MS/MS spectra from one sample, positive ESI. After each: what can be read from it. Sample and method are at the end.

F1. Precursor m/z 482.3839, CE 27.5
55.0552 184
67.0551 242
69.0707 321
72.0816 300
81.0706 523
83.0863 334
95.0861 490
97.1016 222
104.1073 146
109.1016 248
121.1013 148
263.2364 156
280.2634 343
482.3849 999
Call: Formula candidates: C28H52NO5+, score 0.58. If C28H52NO5+: assigned ions: 280.2634 C18H34NO+, 263.2364 C18H31O+, 121.1013 C9H13+, 109.1016 C8H13+, 104.1073 C5H14NO+, 97.1016 C7H13+, 95.0861 C7H11+, 83.0863 C6H11+, 81.0706 C6H9+, 72.0816 C4H10N+, 69.0707 C5H9+, 67.0551 C5H7+, 55.0552 C4H7+. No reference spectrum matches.

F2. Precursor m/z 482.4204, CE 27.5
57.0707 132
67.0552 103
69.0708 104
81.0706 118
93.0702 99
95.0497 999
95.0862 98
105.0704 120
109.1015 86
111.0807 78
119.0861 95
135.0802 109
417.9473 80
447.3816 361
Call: By mass alone: 119.0861 C9H11+, 111.0807 C7H11O+, 109.1015 C8H13+, 105.0704 C8H9+, 95.0862 C7H11+, 95.0497 C6H7O+, 93.0702 C7H9+, 81.0706 C6H9+. No confident formula. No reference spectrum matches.

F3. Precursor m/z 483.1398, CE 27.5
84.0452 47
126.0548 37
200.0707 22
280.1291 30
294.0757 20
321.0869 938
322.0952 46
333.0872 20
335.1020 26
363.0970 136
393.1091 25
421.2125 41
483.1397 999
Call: Neutral losses: C6H10O5 to 321.0869. Formula candidates: C24H23N2O9+, score 0.51. If C24H23N2O9+: assigned ions: 363.0970 C20H15N2O5+, 321.0869 C18H13N2O4+, 84.0452 C4H6NO+. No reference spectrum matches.

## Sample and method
Study organism: Coptis chinensis
Instrument: Q Exactive
Project: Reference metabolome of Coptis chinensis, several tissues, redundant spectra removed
